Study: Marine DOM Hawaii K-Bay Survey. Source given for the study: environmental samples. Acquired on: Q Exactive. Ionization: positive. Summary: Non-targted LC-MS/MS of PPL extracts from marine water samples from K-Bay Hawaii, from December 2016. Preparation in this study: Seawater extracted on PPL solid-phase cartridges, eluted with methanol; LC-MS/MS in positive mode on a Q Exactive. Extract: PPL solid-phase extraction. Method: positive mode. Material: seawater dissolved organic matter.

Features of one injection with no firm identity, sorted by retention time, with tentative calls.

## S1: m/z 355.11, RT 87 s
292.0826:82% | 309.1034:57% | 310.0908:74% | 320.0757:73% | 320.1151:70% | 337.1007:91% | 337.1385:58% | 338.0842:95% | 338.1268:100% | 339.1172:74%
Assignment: Not annotated.

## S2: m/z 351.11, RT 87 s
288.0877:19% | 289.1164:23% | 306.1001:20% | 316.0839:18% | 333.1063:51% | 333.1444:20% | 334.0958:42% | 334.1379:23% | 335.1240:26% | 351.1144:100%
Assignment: No confident match or formula.

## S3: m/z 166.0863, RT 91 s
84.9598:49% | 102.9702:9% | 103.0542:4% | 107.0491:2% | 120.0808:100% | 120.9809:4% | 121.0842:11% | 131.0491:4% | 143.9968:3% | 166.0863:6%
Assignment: Small ions: 120.0808 C8H10N+. Often a marker: 120.0808 (phenylalanine immonium); isomers are possible.

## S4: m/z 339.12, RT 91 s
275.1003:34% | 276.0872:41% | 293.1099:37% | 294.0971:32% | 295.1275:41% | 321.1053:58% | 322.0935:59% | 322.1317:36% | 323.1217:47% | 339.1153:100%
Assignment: Not annotated.

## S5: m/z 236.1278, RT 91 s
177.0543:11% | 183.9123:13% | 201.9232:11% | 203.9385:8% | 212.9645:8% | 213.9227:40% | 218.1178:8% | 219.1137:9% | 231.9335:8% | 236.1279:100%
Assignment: No annotation.

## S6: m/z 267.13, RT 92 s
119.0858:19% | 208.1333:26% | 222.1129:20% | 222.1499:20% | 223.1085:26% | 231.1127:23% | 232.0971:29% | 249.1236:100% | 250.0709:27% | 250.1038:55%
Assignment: Probably not a sample metabolite as such: calcium adduct ion, CaC10H27O3S+.

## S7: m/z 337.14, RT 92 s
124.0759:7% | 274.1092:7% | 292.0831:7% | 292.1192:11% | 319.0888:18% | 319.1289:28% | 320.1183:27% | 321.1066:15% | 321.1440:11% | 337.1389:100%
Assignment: Not annotated.

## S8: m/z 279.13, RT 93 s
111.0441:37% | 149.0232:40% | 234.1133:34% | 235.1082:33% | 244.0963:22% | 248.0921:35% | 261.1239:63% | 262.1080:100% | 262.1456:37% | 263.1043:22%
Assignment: No annotation.

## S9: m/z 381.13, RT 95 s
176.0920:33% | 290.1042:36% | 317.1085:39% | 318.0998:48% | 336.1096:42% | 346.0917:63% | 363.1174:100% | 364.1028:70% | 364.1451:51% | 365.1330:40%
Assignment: No confident match or formula.

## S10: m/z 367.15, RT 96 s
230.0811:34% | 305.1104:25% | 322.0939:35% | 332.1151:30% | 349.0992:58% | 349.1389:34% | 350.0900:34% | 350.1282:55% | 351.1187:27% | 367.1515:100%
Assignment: Unassigned.

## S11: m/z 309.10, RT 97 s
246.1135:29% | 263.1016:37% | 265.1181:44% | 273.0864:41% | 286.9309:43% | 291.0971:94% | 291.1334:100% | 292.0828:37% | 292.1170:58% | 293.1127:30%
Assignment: Unknown.

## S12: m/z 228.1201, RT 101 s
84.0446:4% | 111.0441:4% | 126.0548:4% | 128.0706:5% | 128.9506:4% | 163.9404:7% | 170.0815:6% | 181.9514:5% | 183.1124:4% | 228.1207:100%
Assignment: Reads as inorganic or metal-containing ion. This scan alone may not settle the call.

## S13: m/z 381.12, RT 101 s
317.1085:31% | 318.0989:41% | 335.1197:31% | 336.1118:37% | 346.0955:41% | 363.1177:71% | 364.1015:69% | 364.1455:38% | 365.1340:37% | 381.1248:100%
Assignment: No annotation.

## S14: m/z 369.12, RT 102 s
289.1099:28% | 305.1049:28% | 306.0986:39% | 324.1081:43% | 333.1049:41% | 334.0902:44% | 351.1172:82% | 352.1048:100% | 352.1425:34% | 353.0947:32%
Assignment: Reads as metal adduct ion.

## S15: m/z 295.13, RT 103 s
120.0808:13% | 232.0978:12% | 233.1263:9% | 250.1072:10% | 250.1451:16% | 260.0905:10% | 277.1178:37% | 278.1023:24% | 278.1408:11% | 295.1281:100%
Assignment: Small ions: 120.0808 C8H10N+. Often a marker: 120.0808 (phenylalanine immonium); isomers are possible.

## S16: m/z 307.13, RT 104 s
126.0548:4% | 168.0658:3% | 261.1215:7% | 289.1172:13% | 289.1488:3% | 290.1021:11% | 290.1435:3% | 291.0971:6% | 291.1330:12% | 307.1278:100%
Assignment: No confident match or formula.

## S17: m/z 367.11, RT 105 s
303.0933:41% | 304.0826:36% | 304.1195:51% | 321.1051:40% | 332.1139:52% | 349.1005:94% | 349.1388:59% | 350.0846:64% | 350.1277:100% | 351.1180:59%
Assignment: Reads as metal adduct ion.

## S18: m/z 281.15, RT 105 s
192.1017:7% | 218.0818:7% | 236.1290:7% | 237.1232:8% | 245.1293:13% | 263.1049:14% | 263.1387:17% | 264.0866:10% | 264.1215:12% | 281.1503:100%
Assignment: Not annotated.

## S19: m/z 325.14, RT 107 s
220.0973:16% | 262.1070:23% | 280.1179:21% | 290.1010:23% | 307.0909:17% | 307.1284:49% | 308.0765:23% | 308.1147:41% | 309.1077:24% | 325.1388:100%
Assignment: Not annotated.

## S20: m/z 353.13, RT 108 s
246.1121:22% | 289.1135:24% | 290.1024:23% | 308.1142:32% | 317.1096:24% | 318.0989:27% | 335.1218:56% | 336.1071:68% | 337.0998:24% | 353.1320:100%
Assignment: No confident match or formula.

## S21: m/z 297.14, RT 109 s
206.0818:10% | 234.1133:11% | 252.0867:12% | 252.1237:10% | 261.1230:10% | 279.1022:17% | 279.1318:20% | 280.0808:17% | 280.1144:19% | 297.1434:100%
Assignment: No annotation.

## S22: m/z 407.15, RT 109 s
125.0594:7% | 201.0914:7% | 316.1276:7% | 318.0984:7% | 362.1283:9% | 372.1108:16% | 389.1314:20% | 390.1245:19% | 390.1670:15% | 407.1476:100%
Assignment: No annotation.

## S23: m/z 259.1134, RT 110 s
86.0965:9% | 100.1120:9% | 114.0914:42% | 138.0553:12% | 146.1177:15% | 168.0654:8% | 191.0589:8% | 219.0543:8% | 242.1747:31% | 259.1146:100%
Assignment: No confident match or formula.

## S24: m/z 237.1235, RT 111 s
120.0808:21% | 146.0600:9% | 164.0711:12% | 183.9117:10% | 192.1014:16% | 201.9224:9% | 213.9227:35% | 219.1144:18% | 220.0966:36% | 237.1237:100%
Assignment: Small ions: 120.0808 C8H10N+. Often a marker: 120.0808 (phenylalanine immonium); isomers are possible.

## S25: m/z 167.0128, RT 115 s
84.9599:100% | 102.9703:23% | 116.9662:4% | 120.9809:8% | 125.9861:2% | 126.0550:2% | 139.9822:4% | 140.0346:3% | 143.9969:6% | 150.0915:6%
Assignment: Probably not a sample metabolite as such: calcium adduct ion, CaC5H7N2O2+.

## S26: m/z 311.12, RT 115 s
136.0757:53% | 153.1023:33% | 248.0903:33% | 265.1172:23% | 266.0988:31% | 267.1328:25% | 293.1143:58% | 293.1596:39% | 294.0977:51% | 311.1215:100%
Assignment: Unknown.

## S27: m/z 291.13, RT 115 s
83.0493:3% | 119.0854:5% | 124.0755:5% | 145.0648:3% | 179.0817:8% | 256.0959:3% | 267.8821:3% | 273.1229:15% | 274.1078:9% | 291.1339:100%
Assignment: Small ions: 119.0854 C9H11+.

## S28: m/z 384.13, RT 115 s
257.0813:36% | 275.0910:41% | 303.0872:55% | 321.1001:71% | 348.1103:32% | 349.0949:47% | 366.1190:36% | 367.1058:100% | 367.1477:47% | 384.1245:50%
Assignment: Not annotated.

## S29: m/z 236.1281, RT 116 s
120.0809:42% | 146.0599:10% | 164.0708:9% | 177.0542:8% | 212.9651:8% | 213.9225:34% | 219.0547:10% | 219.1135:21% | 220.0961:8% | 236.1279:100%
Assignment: Small ions: 120.0809 C8H10N+. Often a marker: 120.0809 (phenylalanine immonium); isomers are possible.

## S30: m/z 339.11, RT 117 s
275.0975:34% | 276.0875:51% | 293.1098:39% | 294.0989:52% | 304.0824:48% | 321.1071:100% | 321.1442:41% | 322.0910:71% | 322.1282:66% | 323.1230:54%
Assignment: No confident match or formula.
